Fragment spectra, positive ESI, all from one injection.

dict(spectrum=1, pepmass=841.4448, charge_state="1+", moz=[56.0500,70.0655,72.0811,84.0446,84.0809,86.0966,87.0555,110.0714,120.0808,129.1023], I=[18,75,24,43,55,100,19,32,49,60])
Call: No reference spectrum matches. No confident formula. Small ions: 129.1023 C6H13N2O+, 86.0966 C5H12N+, 70.0655 C4H8N+. Possible markers: 86.0966 (leucine or isoleucine immonium), 70.0655 (proline immonium). It comes off at 4.1 min.

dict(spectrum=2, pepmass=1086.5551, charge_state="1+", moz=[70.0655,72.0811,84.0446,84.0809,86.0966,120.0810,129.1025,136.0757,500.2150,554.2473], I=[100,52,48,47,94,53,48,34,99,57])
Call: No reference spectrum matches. No confident formula. Small ions: 120.0810 C8H10N+, 86.0966 C5H12N+, 70.0655 C4H8N+. Possible markers: 120.0810 (phenylalanine immonium), 86.0966 (leucine or isoleucine immonium), 70.0655 (proline immonium). It comes off at 4.2 min.

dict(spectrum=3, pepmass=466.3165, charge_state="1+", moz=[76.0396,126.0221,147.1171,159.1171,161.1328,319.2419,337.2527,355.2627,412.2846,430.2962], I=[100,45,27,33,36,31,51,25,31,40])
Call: Peaks explained: 337.2527 C24H33O+, 76.0396 C2H6NO2+. Tentatively glycohyocholic acid, CC(CCC(=O)NCC(=O)O)C1CCC2C3C(O)C(O)C4CC(O)CCC4(C)C3CCC12C or a related isomer (C26H43NO6, [M+H]+). It comes off at 4.2 min.

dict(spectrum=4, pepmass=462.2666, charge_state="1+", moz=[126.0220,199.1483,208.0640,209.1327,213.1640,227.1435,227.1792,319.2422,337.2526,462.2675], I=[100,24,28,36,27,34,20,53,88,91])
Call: Fragment formulas: 337.2526 C24H33O+, 319.2422 C24H31+, 227.1435 C16H19O+, 209.1327 C16H17+, 208.0640 C7H14NO4S+, 126.0220 C2H8NO3S+. Ion formula probably C26H40NO4S+. It comes off at 4.2 min.

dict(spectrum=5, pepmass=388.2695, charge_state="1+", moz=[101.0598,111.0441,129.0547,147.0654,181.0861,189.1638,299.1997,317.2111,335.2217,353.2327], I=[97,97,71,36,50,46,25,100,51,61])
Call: Fragment formulas: 317.2111 C20H29O3+, 129.0547 C6H9O3+, 111.0441 C6H7O2+, 101.0598 C5H9O2+. [M+NH4]+ of C20H34O6; best candidate, uncertain: 6-keto-PGF1a, CCCCCC(O)C=CC1C(O)CC(O)C1CC(=O)CCCCC(=O)O. It comes off at 3.9 min.
Ranked candidates for C20H34O6 [M+NH4]+: 0.60 6-keto-PGF1a, CCCCCC(O)C=CC1C(O)CC(O)C1CC(=O)CCCCC(=O)O | 0.05 CCCCCC(O)C=CC1C(O)CC2OC(C(O)CCCC(=O)O)CC21 | 0.04 CCCCCC=CCC(O)C=CC(O)C1CC(O)C(CCCC(=O)O)O1 | 0.31 something else

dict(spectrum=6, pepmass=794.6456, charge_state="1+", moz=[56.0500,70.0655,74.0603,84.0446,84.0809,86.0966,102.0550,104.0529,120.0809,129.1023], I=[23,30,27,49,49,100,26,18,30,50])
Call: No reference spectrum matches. No confident formula. Small ions: 129.1023 C6H13N2O+, 86.0966 C5H12N+, 84.0446 C4H6NO+. Possible markers: 86.0966 (leucine or isoleucine immonium), 84.0446 (glutamate or glutamine fragment). It comes off at 4.1 min.

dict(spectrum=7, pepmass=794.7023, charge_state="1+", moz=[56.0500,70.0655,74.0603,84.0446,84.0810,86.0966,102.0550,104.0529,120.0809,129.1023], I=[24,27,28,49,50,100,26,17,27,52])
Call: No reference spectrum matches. No confident formula. Small ions: 129.1023 C6H13N2O+, 86.0966 C5H12N+, 84.0810 C5H10N+. Possible markers: 86.0966 (leucine or isoleucine immonium), 84.0810 (lysine or pipecolate immonium). It comes off at 4.0 min.

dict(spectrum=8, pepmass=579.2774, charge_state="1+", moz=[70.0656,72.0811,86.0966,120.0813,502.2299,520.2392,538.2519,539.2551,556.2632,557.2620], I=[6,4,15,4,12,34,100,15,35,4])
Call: Ion formula probably C26H47N2O8S2+. This ion alone may not settle the call. It comes off at 4.0 min.

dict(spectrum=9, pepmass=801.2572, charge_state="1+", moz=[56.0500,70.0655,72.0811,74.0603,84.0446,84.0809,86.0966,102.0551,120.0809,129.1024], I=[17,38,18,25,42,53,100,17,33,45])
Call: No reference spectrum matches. No confident formula. Small ions: 129.1024 C6H13N2O+, 86.0966 C5H12N+, 84.0809 C5H10N+. Possible markers: 86.0966 (leucine or isoleucine immonium), 84.0809 (lysine or pipecolate immonium). It comes off at 4.0 min.

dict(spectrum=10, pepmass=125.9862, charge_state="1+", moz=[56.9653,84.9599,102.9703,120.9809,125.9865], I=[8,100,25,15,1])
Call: Reads as calcium adduct ion (CaC3H4NO2+). It comes off at 4.2 min.

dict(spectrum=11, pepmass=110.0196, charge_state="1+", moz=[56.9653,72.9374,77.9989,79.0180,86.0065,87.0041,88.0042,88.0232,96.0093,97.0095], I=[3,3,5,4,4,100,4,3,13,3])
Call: Reads as magnesium adduct ion (MgC2H4N3O+). This scan alone may not settle the call. It comes off at 4.2 min.

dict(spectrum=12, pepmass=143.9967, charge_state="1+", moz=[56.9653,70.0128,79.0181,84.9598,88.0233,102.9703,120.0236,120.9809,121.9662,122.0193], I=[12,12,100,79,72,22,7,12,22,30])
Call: Likely inorganic or metal-containing ion. This scan alone may not settle the call. It comes off at 3.9 min.

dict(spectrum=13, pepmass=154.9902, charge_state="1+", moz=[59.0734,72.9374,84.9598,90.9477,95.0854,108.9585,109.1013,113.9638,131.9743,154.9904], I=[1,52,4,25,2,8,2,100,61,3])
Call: Likely inorganic or metal-containing ion. It comes off at 4.0 min.

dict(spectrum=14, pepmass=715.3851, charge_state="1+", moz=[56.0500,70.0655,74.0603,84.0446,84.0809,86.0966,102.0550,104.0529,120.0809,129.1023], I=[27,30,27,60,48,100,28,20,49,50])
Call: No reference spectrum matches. No confident formula. Small ions: 129.1023 C6H13N2O+, 86.0966 C5H12N+, 84.0446 C4H6NO+. Possible markers: 86.0966 (leucine or isoleucine immonium), 84.0446 (glutamate or glutamine fragment). It comes off at 4.0 min.

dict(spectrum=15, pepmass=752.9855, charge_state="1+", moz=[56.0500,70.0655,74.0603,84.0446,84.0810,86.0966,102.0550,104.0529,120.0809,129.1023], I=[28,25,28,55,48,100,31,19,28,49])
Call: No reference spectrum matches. No confident formula. Small ions: 129.1023 C6H13N2O+, 86.0966 C5H12N+, 84.0446 C4H6NO+. Possible markers: 86.0966 (leucine or isoleucine immonium), 84.0446 (glutamate or glutamine fragment). It comes off at 4.0 min.
